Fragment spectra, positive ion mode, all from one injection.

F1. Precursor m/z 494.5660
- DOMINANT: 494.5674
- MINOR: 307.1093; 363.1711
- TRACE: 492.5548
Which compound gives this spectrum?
Best ion formula, uncertain: C34H72N+. This scan alone may not settle the call. Eluted at 8.2 min.

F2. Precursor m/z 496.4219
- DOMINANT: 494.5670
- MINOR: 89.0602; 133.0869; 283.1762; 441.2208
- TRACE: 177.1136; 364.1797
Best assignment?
Best ion formula, uncertain: C26H58NO7+. This scan alone may not settle the call. Much of the strong signal is not assigned to this ion. Eluted at 8.1 min.

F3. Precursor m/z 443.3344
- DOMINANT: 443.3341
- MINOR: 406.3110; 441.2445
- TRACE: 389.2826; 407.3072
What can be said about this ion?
Best ion formula, uncertain: C23H48NaO6+. Another ion of the same compound would help confirm this. Eluted at 7.6 min.

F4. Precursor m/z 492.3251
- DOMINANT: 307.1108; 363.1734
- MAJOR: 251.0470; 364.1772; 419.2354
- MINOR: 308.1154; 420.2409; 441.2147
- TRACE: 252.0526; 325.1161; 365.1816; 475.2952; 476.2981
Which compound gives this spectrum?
Tentatively bis(2,4-ditert-butylphenyl) hydrogen phosphate, CC(C)(C)c1ccc(OP(=O)(O)Oc2ccc(C(C)(C)C)cc2C(C)(C)C)c(C(C)(C)C)c1 (C28H43O4P, [M+NH4]+). Class: Organic phosphoric acids and derivatives. Confidence 0.64. Eluted at 8.0 min.
Fragment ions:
m/z 475.2952 C28H44O4P+
m/z 419.2354 C24H36O4P+
m/z 363.1734 C20H28O4P+
m/z 307.1108 C16H20O4P+
m/z 251.0470 C12H12O4P+
Ranked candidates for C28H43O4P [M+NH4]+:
64% bis(2,4-ditert-butylphenyl) hydrogen phosphate, CC(C)(C)c1ccc(OP(=O)(O)Oc2ccc(C(C)(C)C)cc2C(C)(C)C)c(C(C)(C)C)c1
4% bis(2,6-ditert-butylphenyl) hydrogen phosphate, CC(C)(C)c1cccc(C(C)(C)C)c1OP(=O)(O)Oc1c(C(C)(C)C)cccc1C(C)(C)C
3% bis(3,5-ditert-butylphenyl) hydrogen phosphate, CC(C)(C)c1cc(OP(=O)(O)Oc2cc(C(C)(C)C)cc(C(C)(C)C)c2)cc(C(C)(C)C)c1
29% not listed

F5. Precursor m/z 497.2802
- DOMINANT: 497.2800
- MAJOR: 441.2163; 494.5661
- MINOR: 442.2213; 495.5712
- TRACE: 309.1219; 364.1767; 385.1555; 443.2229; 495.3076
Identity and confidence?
Ion formula C28H43NaO4P+; adduct and structure open. Another ion of the same compound would help confirm this. Eluted at 8.0 min.

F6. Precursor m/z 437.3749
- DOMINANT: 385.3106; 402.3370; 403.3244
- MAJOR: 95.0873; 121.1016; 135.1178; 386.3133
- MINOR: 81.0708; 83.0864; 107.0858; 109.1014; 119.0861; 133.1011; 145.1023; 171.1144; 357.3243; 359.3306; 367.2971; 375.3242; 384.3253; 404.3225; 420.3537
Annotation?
Precursor loses H2O + NH3 to 402.3370, C6H6 to 359.3306. By mass alone: 145.1023 C11H13+, 135.1178 C10H15+, 121.1016 C9H13+, 119.0861 C9H11+, 95.0873 C7H11+, 83.0864 C6H11+, 81.0708 C6H9+. Formula candidates: C26H49N2O3+ (score 0.29, explains 68%). Eluted at 6.7 min.

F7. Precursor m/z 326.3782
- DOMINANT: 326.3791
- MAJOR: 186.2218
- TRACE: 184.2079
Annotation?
Likely Didecyl-dimethylammonium, CCCCCCCCCC[N+](C)(C)CCCCCCCCCC or a close isomer (C22H48N, [M]+). Class: Organonitrogen compounds. This scan alone may not settle the call. Confidence 0.90. Eluted at 7.5 min.
Fragment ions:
m/z 326.3791 C22H48N+ precursor
m/z 186.2218 C12H28N+
m/z 184.2079 C12H26N+
Ranked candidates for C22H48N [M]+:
90% Didecyl-dimethylammonium, CCCCCCCCCC[N+](C)(C)CCCCCCCCCC
10% not listed

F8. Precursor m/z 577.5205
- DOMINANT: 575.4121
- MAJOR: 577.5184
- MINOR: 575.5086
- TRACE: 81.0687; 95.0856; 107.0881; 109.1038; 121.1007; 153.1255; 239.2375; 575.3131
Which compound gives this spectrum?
Best ion formula, uncertain: C37H69O4+. The call may need more than this one scan. Much of the strong signal is not assigned to this ion. Eluted at 7.7 min.

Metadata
Source given for the study: food metagenome
Instrument: maXis
Study design: Untargeted LC-MS/MS metabolomics of simple and complex foods extracted in ethanol, part of a global food survey (plate 1). Samples were run at different dilutions alongside solvent blanks and standard mixes.
Preparation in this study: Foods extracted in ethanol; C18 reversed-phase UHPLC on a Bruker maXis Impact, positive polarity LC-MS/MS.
Sample: material: food; method: C18 RP-UHPLC, positive mode, maXis Impact; dose: 1x dilution; extract: ethanol
Dataset: FOOD Project - Plate 1
Tags: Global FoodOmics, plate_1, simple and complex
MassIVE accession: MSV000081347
